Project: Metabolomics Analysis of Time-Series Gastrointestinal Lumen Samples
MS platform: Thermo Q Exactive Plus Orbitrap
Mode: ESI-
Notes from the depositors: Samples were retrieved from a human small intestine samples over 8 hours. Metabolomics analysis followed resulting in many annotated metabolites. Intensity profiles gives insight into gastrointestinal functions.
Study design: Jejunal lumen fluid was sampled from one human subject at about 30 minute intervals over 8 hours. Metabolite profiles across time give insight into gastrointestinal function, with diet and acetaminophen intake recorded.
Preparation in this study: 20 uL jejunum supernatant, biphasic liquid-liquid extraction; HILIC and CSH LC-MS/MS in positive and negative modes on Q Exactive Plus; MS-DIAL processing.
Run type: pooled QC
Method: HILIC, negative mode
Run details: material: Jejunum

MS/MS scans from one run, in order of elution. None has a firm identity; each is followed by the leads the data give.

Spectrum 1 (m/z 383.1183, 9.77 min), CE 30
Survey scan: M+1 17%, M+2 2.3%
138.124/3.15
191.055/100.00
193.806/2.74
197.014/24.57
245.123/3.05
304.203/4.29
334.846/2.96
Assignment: The ion is C14H23O12-. A better scan would help confirm this.
Annotated peaks: 191.055 C7H11O6-

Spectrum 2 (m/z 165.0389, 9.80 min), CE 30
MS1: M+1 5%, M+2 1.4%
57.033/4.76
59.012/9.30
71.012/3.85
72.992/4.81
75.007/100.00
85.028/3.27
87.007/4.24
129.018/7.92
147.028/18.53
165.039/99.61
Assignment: Likely Xylonic acid, O=C(O)C(O)C(O)C(O)CO (C5H10O6, [M-H]-).
Possible structures for C5H10O6 [M-H]- (probability): Xylonic acid, O=C(O)C(O)C(O)C(O)CO (78%); something else (22%)
Annotated peaks: 57.033 C3H5O-; 59.012 C2H3O2- acetate or sugar cross-ring ion; 72.992 C2HO3- (loss of C3H8O3); 75.007 C2H3O3- (loss of C3H6O3); 87.007 C3H3O3- (loss of C2H6O3); 129.018 C5H5O4- (loss of 2 H2O); 147.028 C5H7O5- (loss of H2O); 165.039 precursor

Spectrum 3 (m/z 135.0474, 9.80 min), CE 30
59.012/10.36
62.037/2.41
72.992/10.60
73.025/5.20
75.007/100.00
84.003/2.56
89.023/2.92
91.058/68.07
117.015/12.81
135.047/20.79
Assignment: Precursor loses CO2 to 91.058. Low-mass fragments fit 59.012 C2H3O2-. The spectrum may be mixed.

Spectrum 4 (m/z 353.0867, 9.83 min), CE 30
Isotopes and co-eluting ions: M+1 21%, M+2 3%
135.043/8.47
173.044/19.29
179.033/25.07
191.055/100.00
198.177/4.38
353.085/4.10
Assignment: Likely Chlorogenic Acid, O=C(C=Cc1ccc(O)c(O)c1)OC1CC(O)(C(=O)O)CC(O)C1O (C16H18O9, [M-H]-).
Possible structures for C16H18O9 [M-H]- (probability): Chlorogenic Acid, O=C(C=Cc1ccc(O)c(O)c1)OC1CC(O)(C(=O)O)CC(O)C1O (87%); something else (13%)
Annotated peaks: 135.043 C8H7O2- (piece *C=Cc1ccc(O)c(O)c1); 173.044 C7H9O5- (piece *C1CC(O)(C(=O)O)CC(O)C1O); 179.033 C9H7O4- caffeate; 191.055 C7H11O6- quinate; 353.085 precursor

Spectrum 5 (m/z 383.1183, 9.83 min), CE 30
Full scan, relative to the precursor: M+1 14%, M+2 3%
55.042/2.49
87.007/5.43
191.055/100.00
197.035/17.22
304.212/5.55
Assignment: Tentative composition C14H23O12-. A better scan would help confirm this.
Annotated peaks: 87.007 C3H3O3-; 191.055 C7H11O6-

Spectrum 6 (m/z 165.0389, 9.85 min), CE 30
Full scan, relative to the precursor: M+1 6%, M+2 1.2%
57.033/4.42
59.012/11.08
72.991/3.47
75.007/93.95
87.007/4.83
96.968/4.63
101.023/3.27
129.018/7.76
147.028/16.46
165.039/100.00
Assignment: Likely Xylonic acid, O=C(O)C(O)C(O)C(O)CO (C5H10O6, [M-H]-). Likely class: Organooxygen compounds.
Possible structures for C5H10O6 [M-H]- (probability): Xylonic acid, O=C(O)C(O)C(O)C(O)CO (78%); something else (22%)
Annotated peaks: 57.033 C3H5O-; 59.012 C2H3O2- acetate or sugar cross-ring ion; 75.007 C2H3O3- (loss of C3H6O3); 87.007 C3H3O3- (loss of C2H6O3); 129.018 C5H5O4- (loss of 2 H2O); 147.028 C5H7O5- (loss of H2O); 165.039 precursor

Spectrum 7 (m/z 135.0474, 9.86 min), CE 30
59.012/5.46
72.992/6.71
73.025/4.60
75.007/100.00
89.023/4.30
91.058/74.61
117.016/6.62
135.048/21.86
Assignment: Precursor loses CO2 to 91.058. Low-mass fragments fit 59.012 C2H3O2-. The spectrum may be mixed.

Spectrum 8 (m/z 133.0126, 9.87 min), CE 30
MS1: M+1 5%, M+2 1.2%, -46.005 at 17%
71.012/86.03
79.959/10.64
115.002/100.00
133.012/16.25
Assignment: Tentative composition C4H5O5-.
Annotated peaks: 71.012 C3H3O2- (loss of CH2O3); 115.002 C4H3O4- (loss of H2O); 133.012 precursor

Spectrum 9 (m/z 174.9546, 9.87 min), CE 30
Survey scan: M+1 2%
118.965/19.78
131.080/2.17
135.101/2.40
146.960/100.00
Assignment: Likely inorganic or metal-containing ion. A better scan would help confirm this.

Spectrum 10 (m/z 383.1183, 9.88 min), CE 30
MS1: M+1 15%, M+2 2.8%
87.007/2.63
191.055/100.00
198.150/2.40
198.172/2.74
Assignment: Tentative composition C14H23O12-. A better scan would help confirm this.
Annotated peaks: 191.055 C7H11O6-

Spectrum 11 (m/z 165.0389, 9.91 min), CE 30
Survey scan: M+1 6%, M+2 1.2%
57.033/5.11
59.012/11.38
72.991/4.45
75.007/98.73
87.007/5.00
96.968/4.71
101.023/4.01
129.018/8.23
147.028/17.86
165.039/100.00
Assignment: Likely Xylonic acid, O=C(O)C(O)C(O)C(O)CO (C5H10O6, [M-H]-). Likely class: Organooxygen compounds.
Possible structures for C5H10O6 [M-H]- (probability): Xylonic acid, O=C(O)C(O)C(O)C(O)CO (78%); something else (22%)
Annotated peaks: 57.033 C3H5O-; 59.012 C2H3O2- acetate or sugar cross-ring ion; 72.991 C2HO3- (loss of C3H8O3); 75.007 C2H3O3- (loss of C3H6O3); 87.007 C3H3O3- (loss of C2H6O3); 101.023 C4H5O3- (loss of CH2O2 + H2O); 129.018 C5H5O4- (loss of 2 H2O); 147.028 C5H7O5- (loss of H2O); 165.039 precursor

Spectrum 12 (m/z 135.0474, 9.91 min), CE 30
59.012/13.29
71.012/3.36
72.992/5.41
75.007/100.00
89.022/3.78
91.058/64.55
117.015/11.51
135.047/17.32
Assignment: Precursor loses CO2 to 91.058. Low-mass fragments fit 59.012 C2H3O2-. The spectrum may be mixed.

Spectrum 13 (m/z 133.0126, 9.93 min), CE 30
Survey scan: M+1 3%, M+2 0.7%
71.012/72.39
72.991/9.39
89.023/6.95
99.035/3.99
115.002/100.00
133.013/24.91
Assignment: Likely Malic acid, O=C(O)CC(O)C(=O)O or a close isomer (C4H6O5, [M-H]-).
Possible structures for C4H6O5 [M-H]- (probability): Malic acid, O=C(O)CC(O)C(=O)O (42%); 2,3-dihydroxy-4-oxobutanoic acid, O=CC(O)C(O)C(=O)O (9%); 2,4,4-trihydroxybut-3-enoic acid, O=C(O)C(O)C=C(O)O (8%); 3,4,4-trihydroxybut-2-enoic acid, O=C(O)C=C(O)C(O)O (4%); something else (37%)
Annotated peaks: 71.012 C3H3O2- (loss of CH2O3); 72.991 C2HO3- (loss of C2H4O2); 89.023 C3H5O3- (loss of CO2); 115.002 C4H3O4- (loss of H2O); 133.013 precursor

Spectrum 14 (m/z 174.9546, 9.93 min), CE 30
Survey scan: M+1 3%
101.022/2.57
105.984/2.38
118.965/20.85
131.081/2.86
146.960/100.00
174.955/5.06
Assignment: Likely inorganic or metal-containing ion. A better scan would help confirm this.

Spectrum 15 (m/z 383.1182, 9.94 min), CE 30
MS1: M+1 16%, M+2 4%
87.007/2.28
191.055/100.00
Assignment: Tentative composition C14H23O12-.
Annotated peaks: 191.055 C7H11O6-

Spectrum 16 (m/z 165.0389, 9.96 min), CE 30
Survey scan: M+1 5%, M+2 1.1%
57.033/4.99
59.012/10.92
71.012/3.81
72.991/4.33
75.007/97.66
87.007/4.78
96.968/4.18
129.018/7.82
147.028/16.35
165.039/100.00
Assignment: Likely Xylonic acid, O=C(O)C(O)C(O)C(O)CO (C5H10O6, [M-H]-). Likely class: Organooxygen compounds.
Possible structures for C5H10O6 [M-H]- (probability): Xylonic acid, O=C(O)C(O)C(O)C(O)CO (77%); something else (23%)
Annotated peaks: 57.033 C3H5O-; 59.012 C2H3O2- acetate or sugar cross-ring ion; 72.991 C2HO3- (loss of C3H8O3); 75.007 C2H3O3- (loss of C3H6O3); 87.007 C3H3O3- (loss of C2H6O3); 129.018 C5H5O4- (loss of 2 H2O); 147.028 C5H7O5- (loss of H2O); 165.039 precursor

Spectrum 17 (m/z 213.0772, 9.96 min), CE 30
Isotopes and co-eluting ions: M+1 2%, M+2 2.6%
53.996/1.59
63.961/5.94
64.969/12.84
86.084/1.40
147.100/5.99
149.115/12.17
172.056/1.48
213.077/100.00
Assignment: Low-mass fragments fit 149.115 C7H17O3-. Candidate ion formulas, none certain: C7H17O5S- 0.41.

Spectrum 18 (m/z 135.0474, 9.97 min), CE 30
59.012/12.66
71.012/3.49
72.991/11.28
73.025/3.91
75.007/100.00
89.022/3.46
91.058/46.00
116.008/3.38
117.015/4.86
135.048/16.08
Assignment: Precursor loses CO2 to 91.058. Low-mass fragments fit 59.012 C2H3O2-. The spectrum may be mixed.

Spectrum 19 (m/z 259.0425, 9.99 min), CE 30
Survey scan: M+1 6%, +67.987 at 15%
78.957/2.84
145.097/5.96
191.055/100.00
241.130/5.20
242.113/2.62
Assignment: Likely Quinic acid, O=C(O)C1(O)CC(O)C(O)C(O)C1 (C7H12O6, [M-H+HCOONa]-). Another ion of the same compound would help confirm this.
Annotated peaks: 191.055 C7H11O6- quinate

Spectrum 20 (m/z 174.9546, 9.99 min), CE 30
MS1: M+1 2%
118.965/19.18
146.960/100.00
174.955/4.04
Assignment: Likely inorganic or metal-containing ion. A better scan would help confirm this.

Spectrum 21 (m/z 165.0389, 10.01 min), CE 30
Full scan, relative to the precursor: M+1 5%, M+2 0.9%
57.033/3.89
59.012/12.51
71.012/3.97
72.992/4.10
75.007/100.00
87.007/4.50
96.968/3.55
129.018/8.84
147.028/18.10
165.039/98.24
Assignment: Likely Xylonic acid, O=C(O)C(O)C(O)C(O)CO (C5H10O6, [M-H]-). Likely class: Organooxygen compounds.
Possible structures for C5H10O6 [M-H]- (probability): Xylonic acid, O=C(O)C(O)C(O)C(O)CO (78%); something else (22%)
Annotated peaks: 59.012 C2H3O2- acetate or sugar cross-ring ion; 72.992 C2HO3- (loss of C3H8O3); 75.007 C2H3O3- (loss of C3H6O3); 87.007 C3H3O3- (loss of C2H6O3); 129.018 C5H5O4- (loss of 2 H2O); 147.028 C5H7O5- (loss of H2O); 165.039 precursor

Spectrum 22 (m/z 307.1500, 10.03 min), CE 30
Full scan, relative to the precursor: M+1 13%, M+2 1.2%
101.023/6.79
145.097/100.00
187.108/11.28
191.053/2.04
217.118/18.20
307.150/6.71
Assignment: Likely fructosyl-lysine, NC(CCCCNCC(=O)C(O)C(O)C(O)CO)C(=O)O (C12H24N2O7, [M-H]-).
Possible structures for C12H24N2O7 [M-H]- (probability): fructosyl-lysine, NC(CCCCNCC(=O)C(O)C(O)C(O)CO)C(=O)O (85%); something else (15%)
Annotated peaks: 101.023 C4H5O3-; 145.097 C6H13N2O2- (piece *NCCCCC(N)C(=O)O); 187.108 C8H15N2O3- (piece *C(=O)CNCCCCC(N)C(=O)O); 217.118 C9H17N2O4- (piece *C(O)C(=O)CNCCCCC(N)C(=O)O); 307.150 precursor

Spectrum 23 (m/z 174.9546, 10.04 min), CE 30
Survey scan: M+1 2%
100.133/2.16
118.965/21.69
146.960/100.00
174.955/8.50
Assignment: Likely inorganic or metal-containing ion. A better scan would help confirm this.

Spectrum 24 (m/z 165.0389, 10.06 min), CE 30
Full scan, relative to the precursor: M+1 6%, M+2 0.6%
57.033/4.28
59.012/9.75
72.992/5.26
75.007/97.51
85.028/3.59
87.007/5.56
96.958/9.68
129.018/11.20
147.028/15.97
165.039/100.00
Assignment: Likely Xylonic acid, O=C(O)C(O)C(O)C(O)CO (C5H10O6, [M-H]-). Likely class: Organooxygen compounds.
Possible structures for C5H10O6 [M-H]- (probability): Xylonic acid, O=C(O)C(O)C(O)C(O)CO (78%); something else (22%)
Annotated peaks: 57.033 C3H5O-; 59.012 C2H3O2- acetate or sugar cross-ring ion; 72.992 C2HO3- (loss of C3H8O3); 75.007 C2H3O3- (loss of C3H6O3); 87.007 C3H3O3- (loss of C2H6O3); 129.018 C5H5O4- (loss of 2 H2O); 147.028 C5H7O5- (loss of H2O); 165.039 precursor

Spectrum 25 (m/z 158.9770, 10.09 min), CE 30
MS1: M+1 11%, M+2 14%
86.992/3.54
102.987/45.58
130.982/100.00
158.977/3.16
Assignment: Likely magnesium adduct ion: MgC3H3O6-.

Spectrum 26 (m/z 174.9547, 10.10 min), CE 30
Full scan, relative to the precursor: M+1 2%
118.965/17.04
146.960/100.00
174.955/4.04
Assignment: Likely inorganic or metal-containing ion.

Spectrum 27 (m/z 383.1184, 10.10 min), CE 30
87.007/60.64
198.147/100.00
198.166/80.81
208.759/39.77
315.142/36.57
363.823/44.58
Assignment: The ion is C14H23O12-. Another ion of the same compound would help confirm this. Much of the strong signal is not assigned to this ion.

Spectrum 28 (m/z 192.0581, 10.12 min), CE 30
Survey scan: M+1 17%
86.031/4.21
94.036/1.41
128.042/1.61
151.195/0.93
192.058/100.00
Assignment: The ion is C7H11O6-. What was isolated is the M+1 isotope of that ion.

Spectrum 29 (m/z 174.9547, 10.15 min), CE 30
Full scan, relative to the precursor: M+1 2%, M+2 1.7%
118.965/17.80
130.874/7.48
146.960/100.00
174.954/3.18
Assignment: Likely calcium adduct ion: CaC3H3O6-.

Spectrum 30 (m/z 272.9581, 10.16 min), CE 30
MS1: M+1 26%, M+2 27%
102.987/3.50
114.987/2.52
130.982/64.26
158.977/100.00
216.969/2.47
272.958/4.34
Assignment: Likely inorganic or metal-containing ion.
